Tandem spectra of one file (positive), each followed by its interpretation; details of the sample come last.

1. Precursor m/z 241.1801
79.054 10 C6H7+ (C8H18O3 lost)
81.069 64 C6H9+ (C8H16O3 lost)
83.088 30
85.062 17
85.100 10 C6H13+ (C8H12O3 lost)
87.080 10 C5H11O+ (C9H14O2 lost)
97.103 22
99.080 39 C6H11O+ (C8H14O2 lost)
107.085 13 C8H11+ (C6H14O3 lost)
119.092 9
121.100 26
123.082 8
123.117 71 C9H15+ (C5H10O3 lost)
124.120 10
125.074 9
135.116 21 C10H15+ (C4H10O3 lost)
156.093 13
163.111 8 C11H15O+ (C3H10O2 lost)
163.147 100 C12H19+ (C2H6O3 lost)
164.147 10
181.158 80 C12H21O+ (C2H4O2 lost)
182.161 15
Call: Likely formula C14H24O3 ([M+H]+, ion C14H25O3+). Confidence 0.86. It comes off at 3.6 min.

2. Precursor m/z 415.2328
81.069 16 C6H9+
89.059 6 C4H9O2+
91.054 13 C7H7+
93.069 13 C7H9+
95.086 8 C7H11+
107.085 8 C8H11+
109.101 7 C8H13+
119.086 26 C9H11+
121.102 16 C9H13+
131.087 9
133.101 17 C10H13+
145.102 7 C11H13+
147.117 14 C11H15+
159.118 9
161.136 12
175.148 100 C13H19+
193.164 6
215.180 15
216.180 8
233.188 8
235.169 10 C15H23O2+ (C6H12O6 lost)
413.267 75
Call: Likely formula C21H34O8 ([M+H]+, ion C21H35O8+). Confidence 0.84. It comes off at 3.6 min.

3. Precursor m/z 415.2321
81.071 5 C6H9+
91.055 6 C7H7+
93.070 6 C7H9+
95.084 7
105.069 12 C8H9+
107.085 5 C8H11+
109.102 4 C8H13+
119.084 17
121.099 5
133.100 17 C10H13+
145.103 4
147.117 12 C11H15+
159.119 4
173.134 3
175.148 100 C13H19+
176.153 11
215.180 9 C16H23+
216.180 5
233.190 13 C16H25O+ (C5H10O7 lost)
235.168 6 C15H23O2+ (C6H12O6 lost)
293.214 4
413.265 12
Call: Likely formula C21H34O8 ([M+H]+, ion C21H35O8+). Confidence 0.87. It comes off at 3.7 min.
Ranked candidates for C21H34O8 [M+H]+: CC(=O)OC(C)C=CC1=C(C)CC(OC2OC(CO)C(O)C(O)C2O)CC1(C)C (in silico) (11%) | other (89%)

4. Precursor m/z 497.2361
79.055 4 C6H7+
81.071 3 C6H9+
91.054 5 C7H7+
93.069 6 C7H9+
95.086 3 C7H11+
105.070 5 C8H9+
107.085 2 C8H11+
119.085 10 C9H11+
133.099 9
145.099 2
147.115 5
171.138 26 C10H19O2+
172.139 4
175.148 19 C13H19+
176.152 4
317.173 2 C17H26NaO4+ (C6H12O6 lost)
377.195 3 C21H29O6+ (C2H9NaO4 lost)
435.235 3 C22H36NaO7+ (CH2O3 lost)
437.213 21 C21H34NaO8+ (C2H4O2 lost)
438.222 3 C21H35NaO8+•
495.253 21
497.235 100 precursor
Call: Tentative composition C23H38NaO10+. Confidence 0.68. It comes off at 3.7 min.

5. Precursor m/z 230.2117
86.059 1 C4H8NO+ (C9H20O lost)
90.057 2
114.058 1
129.071 1
132.094 1
153.155 1
184.204 1
196.925 1
202.216 26 C12H28NO+ (CO lost)
203.074 1
203.219 2
212.203 8
213.197 1
230.211 100 precursor
Call: Likely formula C13H27NO2 ([M+H]+, ion C13H28NO2+). A better scan would help confirm this. Confidence 0.85. It comes off at 3.7 min.

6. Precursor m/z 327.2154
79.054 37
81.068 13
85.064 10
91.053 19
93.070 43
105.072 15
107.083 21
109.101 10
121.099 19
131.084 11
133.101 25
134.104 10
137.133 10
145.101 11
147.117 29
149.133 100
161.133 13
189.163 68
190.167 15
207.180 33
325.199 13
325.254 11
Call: Fragments with one fitting formula: 161.133 C12H17+, 149.133 C11H17+, 145.101 C11H13+, 137.133 C10H17+, 133.101 C10H13+, 109.101 C8H13+, 93.070 C7H9+, 79.054 C6H7+. Formula candidates: C18H31O5+, score 0.18. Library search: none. It comes off at 3.7 min.

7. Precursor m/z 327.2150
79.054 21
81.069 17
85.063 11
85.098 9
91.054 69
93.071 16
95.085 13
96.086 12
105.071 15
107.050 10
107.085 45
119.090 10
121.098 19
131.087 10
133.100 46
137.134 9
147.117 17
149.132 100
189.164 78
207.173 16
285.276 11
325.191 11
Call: Fragments with one fitting formula: 149.132 C11H17+, 95.085 C7H11+, 91.054 C7H7+, 79.054 C6H7+. No formula scored well. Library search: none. It comes off at 3.7 min.

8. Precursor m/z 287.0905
98.991 8
106.087 10
115.053 15 C9H7+ (C7H8O5 lost)
117.054 8 C5H9O3+ (C11H6O2 lost)
130.074 7
133.066 19
137.055 7
153.019 100 C7H5O4+ (C9H10O lost)
154.021 14
159.078 8
161.060 40 C10H9O2+ (C6H6O3 lost)
162.061 17
171.042 10
171.846 12
174.961 10
196.119 8
201.056 41
209.102 7
227.202 17
251.183 9
277.012 7
287.089 83 precursor
Call: Tentatively isosakuranetin, COc1ccc(C2CC(=O)c3c(O)cc(O)cc3O2)cc1 or a related isomer (C16H14O5, [M+H]+). Confidence 0.56. It comes off at 3.8 min.
Ranked candidates for C16H14O5 [M+H]+: isosakuranetin, COc1ccc(C2CC(=O)c3c(O)cc(O)cc3O2)cc1 (26%) | COc1cccc(C2CC(=O)c3c(O)cc(O)cc3O2)c1 (3%) | other (71%)

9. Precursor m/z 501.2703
79.054 3
81.069 2
93.071 4
95.086 8 C7H11+
107.085 5 C8H11+
109.101 2
117.070 6 C9H9+
119.085 6 C9H11+
131.085 5 C10H11+
133.100 3
145.101 16 C11H13+
159.117 10 C12H15+
171.140 3
173.131 3
199.169 4
201.164 100 C15H21+
202.167 16
219.177 2
259.202 3
261.183 4
319.226 2
458.163 3
Call: Tentative composition C25H41O10+. Confidence 0.88. It comes off at 3.8 min.

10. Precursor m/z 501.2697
79.054 4
91.054 4
93.069 6 C7H9+
95.087 8
107.084 12
117.070 11 C9H9+
119.084 9
129.070 6 C10H9+
131.086 12 C10H11+
132.090 5
133.100 5 C10H13+
135.117 4
143.084 5 C11H11+
145.100 21 C11H13+
146.105 4
159.116 11 C12H15+
171.140 5
199.167 9
201.164 100 C15H21+
202.168 16
219.173 5
261.185 6 C17H25O2+
Call: Tentative composition C25H41O10+. A better scan would help confirm this. Confidence 0.78. It comes off at 3.8 min.

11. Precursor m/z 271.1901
81.070 32 C6H9+ (C9H18O4 lost)
94.076 2
95.085 100 C7H11+ (C8H16O4 lost)
96.088 4
99.082 4
109.101 22 C8H13+ (C7H14O4 lost)
151.148 51 C11H19+ (C4H8O4 lost)
152.149 4
254.248 7
Call: Likely formula C15H26O4 ([M+H]+, ion C15H27O4+). Confidence 0.88. It comes off at 4.0 min.

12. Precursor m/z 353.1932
79.054 4 C6H7+
81.070 4 C6H9+
87.046 2
89.060 2 C4H9O2+
95.086 7 C7H11+
107.088 3
109.101 6 C8H13+
113.058 3
147.114 2
151.151 3
175.143 2
199.171 4
200.170 4
201.174 6
217.194 4
233.158 2
233.192 2
235.206 2 C16H27O+ (CH3NaO5 lost)
293.172 19 C15H26NaO4+ (C2H4O2 lost)
294.180 3
351.212 6
353.193 100 precursor
Call: Tentative composition C17H30NaO6+. Confidence 0.85. It comes off at 4.0 min.

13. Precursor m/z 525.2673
89.060 4 C4H9O2+
93.068 1
95.086 2 C7H11+
105.069 2 C8H9+
119.085 2 C9H11+
121.100 2 C9H13+
133.086 6 C6H13O3+
147.116 3 C11H15+
161.133 3 C12H17+
177.112 3 C8H17O4+
199.168 2 C12H23O2+
203.180 3 C15H23+
345.203 3 C19H30NaO4+ (C6H12O6 lost)
371.228 3 C16H35O9+ (C9H7NaO lost)
405.223 4 C21H34NaO6+ (C4H8O4 lost)
411.164 1 C18H28NaO9+ (C7H14O lost)
463.268 1 C24H40NaO7+ (CH2O3 lost)
465.246 16 C23H38NaO8+ (C2H4O2 lost)
466.248 4
511.382 3
523.287 15
525.267 100 precursor
Call: Tentative composition C25H42NaO10+. A better scan would help confirm this. Confidence 0.70. It comes off at 4.0 min.

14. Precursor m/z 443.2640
79.054 11 C6H7+
81.070 22 C6H9+
83.085 10 C6H11+
91.054 19 C7H7+
93.069 24 C7H9+
95.084 23
105.070 25 C8H9+
107.086 17 C8H11+
109.100 17
119.085 22 C9H11+
121.101 21 C9H13+
123.117 7 C9H15+
133.100 27 C10H13+
135.117 10 C10H15+
147.116 36 C11H15+
161.133 20 C12H17+
175.148 7 C13H19+
203.179 100 C15H23+
204.182 17
221.191 7
261.221 12 C18H29O+ (C5H10O7 lost)
263.197 14
Call: Tentative composition C23H39O8+. Confidence 0.56. It comes off at 4.1 min.
Ranked candidates for C23H38O8 [M+H]+: Cochliobolin E, CC(=O)OCC1C2C(COC3OC(CO)C(O)C(O)C3O)=C(C)C1(C)CCC2C(C)C (11%) | other (89%)

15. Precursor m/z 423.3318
85.101 23 C6H13+
89.060 100 C4H9O2+
90.062 3
99.116 7 C7H15+
107.070 5 C4H11O3+
117.091 2
131.069 2
133.085 75 C6H13O3+
134.088 2
135.098 2
141.163 7 C10H21+
151.096 3
177.110 23
178.117 2
195.121 4
196.126 3
221.145 2
239.150 12
283.174 49 C12H27O7+ (C10H20 lost)
423.327 2 precursor
Call: Tentatively CCCCCCCCCCOCCOCCOCCOCCOCCOCCO or a related isomer (C22H46O7, [M+H]+). Class: Organooxygen compounds. Confidence 0.63. It comes off at 4.1 min.
Ranked candidates for C22H46O7 [M+H]+: CCCCCCCCCCOCCOCCOCCOCCOCCOCCO (63%) | CCCCCC(CCC)COCCOCCOCCOCCOCCOCCO (5%) | other (32%)

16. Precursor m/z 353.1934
81.069 5
89.061 4
95.086 11 C7H11+
109.100 4
133.088 3
147.116 2 C11H15+
151.149 16 C11H19+
177.168 2
195.124 13
211.167 3 C11H24NaO2+ (C6H6O4 lost)
217.193 3
233.150 2 C13H22NaO2+ (C4H8O4 lost)
233.190 3 C16H25O+ (CH5NaO5 lost)
235.205 2 C16H27O+ (CH3NaO5 lost)
271.189 3
291.194 2 C16H28NaO3+ (CH2O3 lost)
293.172 18 C15H26NaO4+ (C2H4O2 lost)
294.172 2
335.285 2
336.289 2
351.214 9
353.194 100 precursor
Call: Tentative composition C17H30NaO6+. A better scan would help confirm this. Confidence 0.82. It comes off at 4.1 min.

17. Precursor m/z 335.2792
79.055 3
81.033 19 C5H5O+
85.101 19 C6H13+
89.059 79
90.063 7
93.070 3
95.049 2
95.084 4
107.070 20 C4H11O3+
133.085 46
134.088 9
135.116 6 C10H15+
141.164 6 C10H21+ (C8H18O5 lost)
145.102 3
151.096 7 C6H15O4+ (C12H24O lost)
177.113 15
178.113 3
195.123 100 C8H19O5+ (C10H20 lost)
196.125 9
317.244 5
333.279 2
335.278 5 precursor
Call: Tentatively 2-[2-[2-(2-decoxyethoxy)ethoxy]ethoxy]ethanol, CCCCCCCCCCOCCOCCOCCOCCO or a related isomer (C18H38O5, [M+H]+). Class: Organooxygen compounds. Confidence 0.54. It comes off at 4.2 min.
Ranked candidates for C18H38O5 [M+H]+: 2-[2-[2-(2-decoxyethoxy)ethoxy]ethoxy]ethanol, CCCCCCCCCCOCCOCCOCCOCCO (54%) | 2-[2-[2-[2-(3-methylnonoxy)ethoxy]ethoxy]ethoxy]ethanol, CCCCCCC(C)CCOCCOCCOCCOCCO (6%) | 2-[2-[2-[2-(2-methylnonoxy)ethoxy]ethoxy]ethoxy]ethanol, CCCCCCCC(C)COCCOCCOCCOCCO (3%) | other (37%)

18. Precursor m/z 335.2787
81.034 15 C5H5O+
85.102 12 C6H13+
87.044 2
89.060 66
95.049 5 C6H7O+
95.087 3
99.117 3
107.071 12
133.086 61
141.160 2
151.095 11 C6H15O4+ (C12H24O lost)
177.112 14
195.123 100 C8H19O5+ (C10H20 lost)
196.126 10
197.129 3
205.191 2
213.148 3
217.192 3
317.251 5
335.280 6 precursor
Call: Tentatively 2-[2-[2-(2-decoxyethoxy)ethoxy]ethoxy]ethanol, CCCCCCCCCCOCCOCCOCCOCCO or a related isomer (C18H38O5, [M+H]+). Confidence 0.55. It comes off at 4.2 min.
Ranked candidates for C18H38O5 [M+H]+: 2-[2-[2-(2-decoxyethoxy)ethoxy]ethoxy]ethanol, CCCCCCCCCCOCCOCCOCCOCCO (55%) | 2-[2-[2-[2-(3-methylnonoxy)ethoxy]ethoxy]ethoxy]ethanol, CCCCCCC(C)CCOCCOCCOCCOCCO (6%) | 2-[2-[2-[2-(2-methylnonoxy)ethoxy]ethoxy]ethoxy]ethanol, CCCCCCCC(C)COCCOCCOCCOCCO (3%) | other (36%)

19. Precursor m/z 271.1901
81.069 22 C6H9+ (C9H18O4 lost)
82.074 6
83.087 2
85.065 2
90.058 4
93.072 2
94.071 5
95.085 69 C7H11+ (C8H16O4 lost)
96.089 5
99.086 4
109.102 30
114.099 2
119.084 3
151.026 2
151.148 100 C11H19+ (C4H8O4 lost)
152.148 5
169.164 4
173.130 2
187.147 2
191.182 2
192.186 3
211.166 5
Call: Composition C15H27O4+; not identified further. A better scan would help confirm this. Confidence 0.93. It comes off at 4.2 min.

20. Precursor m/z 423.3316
85.101 26 C6H13+
87.046 5
89.059 100 C4H9O2+
99.117 4 C7H15+
129.067 4
133.086 62 C6H13O3+
135.118 4
141.163 9 C10H21+
151.098 6
177.110 23
185.187 8
189.073 4
195.123 4 C8H19O5+
207.093 4
221.138 5 C10H21O5+
229.215 10 C14H29O2+ (C8H18O5 lost)
230.218 4
239.154 4
283.176 10 C12H27O7+ (C10H20 lost)
297.010 3
379.315 4
385.178 6
Call: Tentatively CCCCCCCCCCOCCOCCOCCOCCOCCOCCO or a related isomer (C22H46O7, [M+H]+). Class: Organooxygen compounds. Confidence 0.60. It comes off at 4.2 min.
Ranked candidates for C22H46O7 [M+H]+: CCCCCCCCCCOCCOCCOCCOCCOCCOCCO (60%) | CCCCCC(CCC)COCCOCCOCCOCCOCCOCCO (5%) | other (35%)

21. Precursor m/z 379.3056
79.054 5 C6H7+
83.087 6
85.101 32 C6H13+
89.059 100 C4H9O2+
90.066 7
97.100 3
99.116 4 C7H15+
107.069 18 C4H11O3+
133.085 74 C6H13O3+
134.089 8
141.165 9
142.170 4
151.097 14 C6H15O4+
153.132 3
177.111 25 C8H17O4+
178.115 4
185.191 15
195.120 11
229.214 3
239.149 31 C10H23O6+ (C10H20 lost)
335.285 4
379.306 16 precursor
Call: Likely formula C20H42O6 ([M+H]+, ion C20H43O6+). Class: Organooxygen compounds. Confidence 0.95. It comes off at 4.2 min.
Ranked candidates for C20H42O6 [M+H]+: 2-[2-[2-[2-(2-decoxyethoxy)ethoxy]ethoxy]ethoxy]ethanol, CCCCCCCCCCOCCOCCOCCOCCOCCO (30%) | CCCCCCCCC(C)OCCOCCOCCOCCOCCO (17%) | CCCCCCC(C)CCOCCOCCOCCOCCOCCO (4%) | other (49%)

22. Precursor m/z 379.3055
83.086 5 C6H11+
85.101 24 C6H13+
89.060 100 C4H9O2+
90.063 5
91.054 5 C7H7+
95.084 8
99.117 8 C7H15+
107.069 11
133.085 72 C6H13O3+
134.090 4
141.165 12
151.097 6 C6H15O4+
177.113 16
185.190 9 C12H25O+ (C8H18O5 lost)
195.121 9
217.194 11
229.213 13
239.152 29
273.240 4
299.230 3
319.189 3
379.306 15 precursor
Call: Likely formula C20H42O6 ([M+H]+, ion C20H43O6+). A better scan would help confirm this. Confidence 0.75. It comes off at 4.2 min.
Ranked candidates for C20H42O6 [M+H]+: 2-[2-[2-[2-(2-decoxyethoxy)ethoxy]ethoxy]ethoxy]ethanol, CCCCCCCCCCOCCOCCOCCOCCOCCO (25%) | CC(C)CCCCCCCOCCOCCOCCOCCOCCO (7%) | CCCCCCC(C)CCOCCOCCOCCOCCOCCO (5%) | CCCCCCCCC(C)OCCOCCOCCOCCOCCO (3%) | other (60%)

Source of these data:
Sample origin: Homo sapiens
Instrument: maXis
Run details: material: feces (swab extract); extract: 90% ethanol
Study: AMG 500 09202016
Keywords: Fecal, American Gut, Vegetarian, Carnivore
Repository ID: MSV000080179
